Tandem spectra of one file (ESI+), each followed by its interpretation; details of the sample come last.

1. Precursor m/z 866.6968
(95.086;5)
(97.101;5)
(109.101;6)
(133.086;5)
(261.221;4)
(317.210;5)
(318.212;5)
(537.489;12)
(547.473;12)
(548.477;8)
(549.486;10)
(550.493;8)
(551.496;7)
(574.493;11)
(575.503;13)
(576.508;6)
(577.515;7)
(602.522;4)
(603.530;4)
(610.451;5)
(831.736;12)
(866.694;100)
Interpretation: Low-mass fragments fit 109.101 C8H13+, 97.101 C7H13+, 95.086 C7H11+. The spectrum may be mixed. Retention 10.3 min. Energy setting: 35.

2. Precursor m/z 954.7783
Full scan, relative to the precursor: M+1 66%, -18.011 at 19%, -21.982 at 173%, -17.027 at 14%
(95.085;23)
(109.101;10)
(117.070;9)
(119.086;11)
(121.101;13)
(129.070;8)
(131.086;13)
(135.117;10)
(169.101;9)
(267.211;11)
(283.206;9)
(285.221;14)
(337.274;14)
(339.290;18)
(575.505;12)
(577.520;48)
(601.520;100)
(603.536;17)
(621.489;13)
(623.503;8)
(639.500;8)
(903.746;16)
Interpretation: Tentative composition C57H105NNaO8+. Another ion of the same compound would help confirm this. Retention 10.3 min. Energy setting: 35.
Peaks: 623.503 C39H68NaO4+ | 603.536 C39H71O4+ | 601.520 C39H69O4+ | 577.520 C37H69O4+ | 575.505 C37H67O4+ | 339.290 C21H39O3+ | 337.274 C21H37O3+ | 285.221 C20H29O+ | 283.206 C20H27O+ | 267.211 C20H27+ | 169.101 C13H13+ | 135.117 C10H15+ | 131.086 C10H11+ | 129.070 C10H9+ | 121.101 C9H13+ | 119.086 C9H11+ | 117.070 C9H9+ | 109.101 C8H13+ | 95.085 C7H11+

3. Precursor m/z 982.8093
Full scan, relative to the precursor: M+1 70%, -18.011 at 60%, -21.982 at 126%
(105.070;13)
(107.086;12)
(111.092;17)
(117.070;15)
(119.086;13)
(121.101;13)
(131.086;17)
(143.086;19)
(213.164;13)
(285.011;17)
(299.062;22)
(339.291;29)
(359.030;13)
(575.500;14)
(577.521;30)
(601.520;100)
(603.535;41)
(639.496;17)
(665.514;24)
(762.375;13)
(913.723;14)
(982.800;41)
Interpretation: Tentative composition C59H109NNaO8+. Another ion of the same compound would help confirm this. Retention 10.3 min. Energy setting: 35.
Peaks: 982.800 precursor | 665.514 C41H70NaO5+ | 639.496 C39H68NaO5+ | 603.535 C39H71O4+ | 601.520 C39H69O4+ | 577.521 C37H69O4+ | 575.500 C35H68NaO4+ | 339.291 C21H39O3+ | 299.062 C10H14NNaO8+• | 213.164 C16H21+ | 143.086 C11H11+ | 131.086 C10H11+ | 121.101 C9H13+ | 119.086 C9H11+ | 117.070 C9H9+ | 107.086 C8H11+ | 105.070 C8H9+

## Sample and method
Species: Homo sapiens
Mass spectrometer: Obitrap ID-X Tribrid
Method: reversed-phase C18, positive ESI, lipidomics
Material: tibial bone
Decomposition stage: Fresh
Time: 2-10 days (fresh, pre-placement)
Clinical group: deceased body donor
Title: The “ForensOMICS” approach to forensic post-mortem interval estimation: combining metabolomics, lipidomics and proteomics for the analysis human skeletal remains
